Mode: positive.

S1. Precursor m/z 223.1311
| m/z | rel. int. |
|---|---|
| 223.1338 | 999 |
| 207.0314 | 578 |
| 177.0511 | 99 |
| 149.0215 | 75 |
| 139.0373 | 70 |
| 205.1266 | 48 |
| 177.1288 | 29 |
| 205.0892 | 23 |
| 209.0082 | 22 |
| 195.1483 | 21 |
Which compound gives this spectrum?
Ion C13H19O3+, likely [M+H]+ of C13H18O3; structure open. tR 15.4 min.

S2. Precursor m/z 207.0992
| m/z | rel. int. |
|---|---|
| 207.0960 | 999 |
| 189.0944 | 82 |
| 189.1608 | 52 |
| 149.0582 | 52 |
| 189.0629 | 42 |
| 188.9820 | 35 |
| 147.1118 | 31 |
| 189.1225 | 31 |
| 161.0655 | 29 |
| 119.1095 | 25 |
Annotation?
Formula: undetermined. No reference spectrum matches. tR 15.3 min.

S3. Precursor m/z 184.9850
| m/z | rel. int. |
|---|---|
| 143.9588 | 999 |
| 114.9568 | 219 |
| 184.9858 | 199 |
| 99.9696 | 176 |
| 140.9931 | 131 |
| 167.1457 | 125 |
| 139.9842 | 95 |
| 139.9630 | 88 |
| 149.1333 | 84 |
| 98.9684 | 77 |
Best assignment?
Reads as inorganic or metal-containing ion. (p = 0.80). tR 15.2 min.

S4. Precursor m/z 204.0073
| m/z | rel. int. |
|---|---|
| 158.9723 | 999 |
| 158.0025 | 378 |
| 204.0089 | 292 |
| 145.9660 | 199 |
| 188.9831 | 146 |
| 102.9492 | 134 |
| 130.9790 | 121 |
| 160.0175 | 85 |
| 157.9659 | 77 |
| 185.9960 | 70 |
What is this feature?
Reads as inorganic or metal-containing ion. (p = 0.80). tR 15.3 min.

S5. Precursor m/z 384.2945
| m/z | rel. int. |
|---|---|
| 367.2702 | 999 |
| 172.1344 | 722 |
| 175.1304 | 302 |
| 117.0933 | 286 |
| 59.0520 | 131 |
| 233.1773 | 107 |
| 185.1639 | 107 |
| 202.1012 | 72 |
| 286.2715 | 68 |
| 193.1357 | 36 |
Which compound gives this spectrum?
Best ion formula, uncertain: C25H38NO2+. tR 15.2 min.

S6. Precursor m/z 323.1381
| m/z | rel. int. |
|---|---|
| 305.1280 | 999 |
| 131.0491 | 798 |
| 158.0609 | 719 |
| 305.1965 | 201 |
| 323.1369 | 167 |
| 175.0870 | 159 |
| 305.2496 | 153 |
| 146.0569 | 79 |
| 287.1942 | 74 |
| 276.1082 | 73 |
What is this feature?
Tentatively O=C(C=Cc1ccccc1)NCCC1(O)C(=O)Nc2ccccc21 (C19H18N2O3, [M+H]+). Likely class: Cinnamic acids and derivatives. (p = 0.67). tR 15.6 min.
Possible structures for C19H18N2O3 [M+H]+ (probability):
- O=C(C=Cc1ccccc1)NCCC1(O)C(=O)Nc2ccccc21 67%
- other 33%
Peak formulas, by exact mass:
- 131.0491 = C9H7O+
- 158.0609 = C10H8NO+
- 175.0870 = C10H11N2O+
- 305.1280 = C19H17N2O2+
- 323.1369 = precursor

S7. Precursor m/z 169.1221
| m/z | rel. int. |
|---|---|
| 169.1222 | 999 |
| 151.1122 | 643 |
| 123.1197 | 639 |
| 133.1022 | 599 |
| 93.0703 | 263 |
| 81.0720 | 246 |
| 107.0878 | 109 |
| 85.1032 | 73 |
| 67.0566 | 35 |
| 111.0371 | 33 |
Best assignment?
The ion is C10H17O2+. A better scan would help confirm this. (p = 0.94). tR 15.1 min.
Possible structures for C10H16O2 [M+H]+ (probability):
- 3,5-dimethyl-3a,4,5,6,7,7a-hexahydro-3H-1-benzofuran-2-one, CC1CCC2OC(=O)C(C)C2C1 12%
- jasmolactone, CC=CCCC1CCCC(=O)O1 11%
- UNII-X12NB2ST6R, CCC=CCCC1CCC(=O)O1 7%
- other 70%
Peak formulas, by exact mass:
- 93.0703 = C7H9+
- 133.1022 = C10H13+
- 151.1122 = C10H15O+
- 169.1222 = precursor

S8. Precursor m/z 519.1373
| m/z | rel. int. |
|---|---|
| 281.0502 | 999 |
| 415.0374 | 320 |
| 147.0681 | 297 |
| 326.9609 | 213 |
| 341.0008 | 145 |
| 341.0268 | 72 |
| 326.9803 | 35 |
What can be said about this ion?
Reads as siloxane background ion. (p = 0.95). tR 15.3 min.

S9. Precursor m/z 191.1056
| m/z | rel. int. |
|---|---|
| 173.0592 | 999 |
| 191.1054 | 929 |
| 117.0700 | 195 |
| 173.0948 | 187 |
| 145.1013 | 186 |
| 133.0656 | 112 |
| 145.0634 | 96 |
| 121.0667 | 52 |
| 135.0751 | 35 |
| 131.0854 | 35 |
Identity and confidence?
The ion is C10H16NaO2+. Another ion of the same compound would help confirm this. tR 15.1 min.

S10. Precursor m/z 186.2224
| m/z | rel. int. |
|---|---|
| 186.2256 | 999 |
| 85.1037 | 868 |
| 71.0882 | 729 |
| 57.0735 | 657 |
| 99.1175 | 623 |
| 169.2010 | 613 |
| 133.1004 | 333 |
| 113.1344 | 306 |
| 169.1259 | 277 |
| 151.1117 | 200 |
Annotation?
Fragments with one fitting formula: 99.1175 C7H15+. Formula: undetermined. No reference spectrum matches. tR 15.2 min.

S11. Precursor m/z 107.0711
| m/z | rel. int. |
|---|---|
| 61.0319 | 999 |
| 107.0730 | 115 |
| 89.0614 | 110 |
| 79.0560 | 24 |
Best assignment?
The ion is C4H11O3+. A better scan would help confirm this. Much of the strong signal is not assigned to this ion. tR 15.2 min.

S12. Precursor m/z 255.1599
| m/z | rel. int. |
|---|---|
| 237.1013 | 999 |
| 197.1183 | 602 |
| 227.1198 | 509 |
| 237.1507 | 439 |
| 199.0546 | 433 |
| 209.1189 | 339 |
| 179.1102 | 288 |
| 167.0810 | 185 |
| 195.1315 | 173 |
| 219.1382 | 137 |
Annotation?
Neutral losses: H2O to 237.1507, 2 H2O to 219.1382, C2H6O to 209.1189. Formula: undetermined. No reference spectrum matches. tR 15.6 min.

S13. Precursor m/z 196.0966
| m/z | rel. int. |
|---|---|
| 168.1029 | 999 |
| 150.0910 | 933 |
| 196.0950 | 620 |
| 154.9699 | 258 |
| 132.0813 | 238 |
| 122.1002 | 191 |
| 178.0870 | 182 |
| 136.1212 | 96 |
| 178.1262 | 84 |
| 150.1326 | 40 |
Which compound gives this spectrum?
Neutral losses: H2O to 178.0870, CO to 168.1029, CH2O2 to 150.0910, CH2O2 + H2O to 132.0813. Tentative formulas, best first: C10H14NO3+ (score 0.93, explains 54%). If right, neutral C10H13NO3, [M+H]+. Under C10H14NO3+: main product ions: 178.0870 C10H12NO2+, 168.1029 C9H14NO2+, 150.0910 C9H12NO+, 132.0813 C9H10N+. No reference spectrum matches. tR 15.4 min.

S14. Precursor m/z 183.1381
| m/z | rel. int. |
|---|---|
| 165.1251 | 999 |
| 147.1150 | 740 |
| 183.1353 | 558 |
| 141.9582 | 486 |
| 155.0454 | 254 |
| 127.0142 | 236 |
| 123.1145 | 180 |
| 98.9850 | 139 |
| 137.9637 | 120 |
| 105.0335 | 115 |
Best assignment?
Ion C11H19O2+, likely [M+H]+ of C11H18O2; structure open. tR 15.4 min.

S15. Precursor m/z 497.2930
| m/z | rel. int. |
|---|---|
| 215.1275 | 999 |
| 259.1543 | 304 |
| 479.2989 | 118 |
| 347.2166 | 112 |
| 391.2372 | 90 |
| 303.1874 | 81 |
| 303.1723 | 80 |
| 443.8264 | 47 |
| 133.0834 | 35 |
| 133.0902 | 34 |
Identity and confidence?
Ion C23H45O11+, likely [M+H]+ of C23H44O11; structure open. A better scan would help confirm this. (p = 0.84). tR 15.6 min.
Possible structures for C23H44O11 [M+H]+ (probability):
- O=C(O)CCCCCCCC(=O)OCCOCCOCCOCCOCCOCCOCCO (in silico) 14%
- other 86%
Peak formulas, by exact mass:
- 215.1275 = C11H19O4+
- 259.1543 = C13H23O5+
- 391.2372 = C19H35O8+

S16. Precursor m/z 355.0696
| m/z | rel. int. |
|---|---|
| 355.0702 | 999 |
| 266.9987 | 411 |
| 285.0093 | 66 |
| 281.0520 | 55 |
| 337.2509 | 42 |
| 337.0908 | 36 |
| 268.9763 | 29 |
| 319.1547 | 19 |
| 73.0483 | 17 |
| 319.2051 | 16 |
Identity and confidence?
Reads as siloxane background ion. (p = 0.95). tR 15.3 min.

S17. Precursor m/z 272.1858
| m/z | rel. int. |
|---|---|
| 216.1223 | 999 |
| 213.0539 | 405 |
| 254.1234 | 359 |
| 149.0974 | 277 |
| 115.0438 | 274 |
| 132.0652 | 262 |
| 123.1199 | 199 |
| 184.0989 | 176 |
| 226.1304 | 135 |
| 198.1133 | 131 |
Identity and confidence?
Neutral losses: C4H8 to 216.1223. Fragments with one fitting formula: 132.0652 C5H10NO3+. Formula: undetermined. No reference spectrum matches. tR 15.4 min.

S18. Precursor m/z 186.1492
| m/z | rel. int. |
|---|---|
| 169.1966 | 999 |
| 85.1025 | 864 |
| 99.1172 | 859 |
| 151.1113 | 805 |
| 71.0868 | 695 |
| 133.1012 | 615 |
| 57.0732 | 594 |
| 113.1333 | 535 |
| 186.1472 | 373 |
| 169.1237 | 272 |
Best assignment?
The ion is C10H20NO2+. (p = 0.97). tR 15.3 min.
Peak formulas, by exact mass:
- 71.0868 = C5H11+
- 85.1025 = C6H13+
- 99.1172 = C7H15+
- 113.1333 = C8H17+
- 133.1012 = C10H13+
- 151.1113 = C10H15O+
- 169.1237 = C10H17O2+
- 186.1472 = precursor

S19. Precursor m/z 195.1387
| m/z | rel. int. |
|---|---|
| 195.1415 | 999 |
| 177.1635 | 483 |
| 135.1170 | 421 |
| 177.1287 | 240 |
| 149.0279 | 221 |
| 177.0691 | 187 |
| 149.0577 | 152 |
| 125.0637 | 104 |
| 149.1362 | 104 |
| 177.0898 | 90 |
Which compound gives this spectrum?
Neutral losses: H2O to 177.1287, C2H4O2 to 135.1170. Formula: undetermined. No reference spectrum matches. tR 15.6 min.

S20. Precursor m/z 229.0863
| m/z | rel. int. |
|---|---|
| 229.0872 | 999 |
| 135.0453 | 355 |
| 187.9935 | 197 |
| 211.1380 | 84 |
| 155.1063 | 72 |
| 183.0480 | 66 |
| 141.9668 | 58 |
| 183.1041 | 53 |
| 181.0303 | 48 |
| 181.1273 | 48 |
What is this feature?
Ion C14H13O3+, likely [M+H]+ of C14H12O3; structure open. tR 15.5 min.

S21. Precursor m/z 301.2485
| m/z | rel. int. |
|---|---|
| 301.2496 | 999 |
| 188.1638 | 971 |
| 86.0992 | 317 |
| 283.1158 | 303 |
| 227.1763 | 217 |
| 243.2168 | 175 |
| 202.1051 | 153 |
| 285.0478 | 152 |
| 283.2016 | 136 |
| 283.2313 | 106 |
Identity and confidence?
Best ion formula, uncertain: C16H33N2O3+. tR 15.6 min.

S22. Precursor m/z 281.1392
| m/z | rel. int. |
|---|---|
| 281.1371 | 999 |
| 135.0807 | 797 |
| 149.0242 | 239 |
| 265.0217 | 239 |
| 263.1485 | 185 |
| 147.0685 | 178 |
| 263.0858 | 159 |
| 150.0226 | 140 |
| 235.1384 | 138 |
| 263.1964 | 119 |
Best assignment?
Best ion formula, uncertain: C15H21O5+. A better scan would help confirm this. tR 15.4 min.

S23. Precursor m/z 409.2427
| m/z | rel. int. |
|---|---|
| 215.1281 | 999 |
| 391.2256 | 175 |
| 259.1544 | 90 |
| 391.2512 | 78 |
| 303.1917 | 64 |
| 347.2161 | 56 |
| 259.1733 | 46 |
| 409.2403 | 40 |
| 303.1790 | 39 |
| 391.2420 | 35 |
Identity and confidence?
Best ion formula, uncertain: C19H37O9+. Another ion of the same compound would help confirm this. (p = 0.66). tR 15.3 min.
Peak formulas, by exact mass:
- 215.1281 = C11H19O4+
- 259.1544 = C13H23O5+
- 409.2403 = precursor

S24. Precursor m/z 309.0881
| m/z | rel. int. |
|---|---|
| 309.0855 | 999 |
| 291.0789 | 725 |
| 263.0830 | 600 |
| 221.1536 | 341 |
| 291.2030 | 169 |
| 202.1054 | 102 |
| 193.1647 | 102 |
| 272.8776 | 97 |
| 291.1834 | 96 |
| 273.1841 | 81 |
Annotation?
Best ion formula, uncertain: C17H13N2O4+. (p = 0.68). tR 15.4 min.
Possible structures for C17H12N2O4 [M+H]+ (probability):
- Flazin, O=C(O)c1cc2c([nH]c3ccccc32)c(-c2ccc(CO)o2)n1 47%
- Chaetominedione, O=c1[nH]c(O)c2cc3ccccc3nc2c1-c1ccc(CO)o1 4%
- other 49%
Peak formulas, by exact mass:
- 263.0830 = C16H11N2O2+
- 291.0789 = C17H11N2O3+
- 309.0855 = precursor

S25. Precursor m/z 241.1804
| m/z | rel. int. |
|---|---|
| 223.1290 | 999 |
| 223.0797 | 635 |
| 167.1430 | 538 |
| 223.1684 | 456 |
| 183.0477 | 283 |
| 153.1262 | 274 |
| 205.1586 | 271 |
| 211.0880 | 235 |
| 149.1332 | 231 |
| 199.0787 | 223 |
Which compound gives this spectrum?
Neutral losses: H2O to 223.1684, 2 H2O to 205.1586. Fragments with one fitting formula: 149.1332 C11H17+. Formula: undetermined. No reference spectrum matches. tR 15.5 min.

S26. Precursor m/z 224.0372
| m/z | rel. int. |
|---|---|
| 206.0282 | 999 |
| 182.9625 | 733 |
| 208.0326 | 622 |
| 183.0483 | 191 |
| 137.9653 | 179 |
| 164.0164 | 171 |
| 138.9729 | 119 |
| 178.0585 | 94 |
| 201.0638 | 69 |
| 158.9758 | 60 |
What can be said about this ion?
Ion C10H10NO3S+, likely [M+H]+ of C10H9NO3S; structure open. tR 15.2 min.

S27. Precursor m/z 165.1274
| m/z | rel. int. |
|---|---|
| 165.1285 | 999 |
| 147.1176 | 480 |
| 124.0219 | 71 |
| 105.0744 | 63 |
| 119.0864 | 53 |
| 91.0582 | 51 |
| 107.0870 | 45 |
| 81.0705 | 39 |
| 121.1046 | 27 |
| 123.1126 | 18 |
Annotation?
Best ion formula, uncertain: C11H17O+. A better scan would help confirm this. (p = 0.79). tR 15.4 min.
Possible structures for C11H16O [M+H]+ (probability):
- 1-phenylpentan-1-ol, CCCCC(O)c1ccccc1 15%
- 2-(cyclopenten-1-yl)-2-methylcyclopentan-1-one, CC1(C2=CCCC2)CCCC1=O 5%
- 3-ethenyl-2-prop-2-enylcyclohexan-1-one, C=CCC1C(=O)CCCC1C=C 3%
- other 77%
Peak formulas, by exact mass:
- 81.0705 = C6H9+
- 107.0870 = C8H11+
- 119.0864 = C9H11+
- 147.1176 = C11H15+
- 165.1285 = precursor

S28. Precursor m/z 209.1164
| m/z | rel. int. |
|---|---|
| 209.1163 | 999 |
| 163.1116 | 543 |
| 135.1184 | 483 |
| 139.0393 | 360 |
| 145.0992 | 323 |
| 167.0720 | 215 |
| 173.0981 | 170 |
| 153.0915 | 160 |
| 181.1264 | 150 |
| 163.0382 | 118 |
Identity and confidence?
Best ion formula, uncertain: C12H17O3+. (p = 0.89). tR 15.6 min.
Peak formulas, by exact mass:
- 135.1184 = C10H15+
- 139.0393 = C7H7O3+
- 153.0915 = C9H13O2+
- 163.1116 = C11H15O+
- 167.0720 = C9H11O3+
- 173.0981 = C12H13O+
- 209.1163 = precursor

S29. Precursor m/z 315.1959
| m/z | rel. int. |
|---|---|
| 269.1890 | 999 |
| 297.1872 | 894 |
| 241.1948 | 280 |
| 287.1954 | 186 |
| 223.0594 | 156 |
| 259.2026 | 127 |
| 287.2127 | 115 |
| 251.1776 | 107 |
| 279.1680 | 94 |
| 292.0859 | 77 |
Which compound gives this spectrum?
Neutral losses: H2O to 297.1872, CH2O2 to 269.1890, C2H2O3 to 241.1948. Tentative formulas, best first: C20H27O3+ (score 0.90, explains 53%). Under C20H27O3+: peaks explained: 297.1872 C20H25O2+, 269.1890 C19H25O+, 251.1776 C19H23+, 241.1948 C18H25+. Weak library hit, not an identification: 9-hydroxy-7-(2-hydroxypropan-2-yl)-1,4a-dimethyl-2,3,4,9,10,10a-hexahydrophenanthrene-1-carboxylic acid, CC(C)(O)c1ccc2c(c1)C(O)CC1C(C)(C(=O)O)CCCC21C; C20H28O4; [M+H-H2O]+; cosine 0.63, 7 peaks. tR 15.2 min.

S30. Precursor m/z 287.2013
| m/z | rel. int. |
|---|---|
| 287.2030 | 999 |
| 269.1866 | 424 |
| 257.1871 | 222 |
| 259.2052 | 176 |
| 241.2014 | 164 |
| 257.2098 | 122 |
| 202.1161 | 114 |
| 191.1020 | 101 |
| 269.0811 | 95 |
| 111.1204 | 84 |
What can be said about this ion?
Best ion formula, uncertain: C19H27O2+. tR 15.2 min.

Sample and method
Mass spectrometer: TripleTOF 5600
Study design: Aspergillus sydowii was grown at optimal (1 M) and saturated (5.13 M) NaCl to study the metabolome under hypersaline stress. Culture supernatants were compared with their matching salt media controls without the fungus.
Run type: medium control
Method: TripleTOF 5600+ positive, Phenyl-Hexyl nanoLC
Material: culture medium
Treatment: 5.13 M NaCl
Title: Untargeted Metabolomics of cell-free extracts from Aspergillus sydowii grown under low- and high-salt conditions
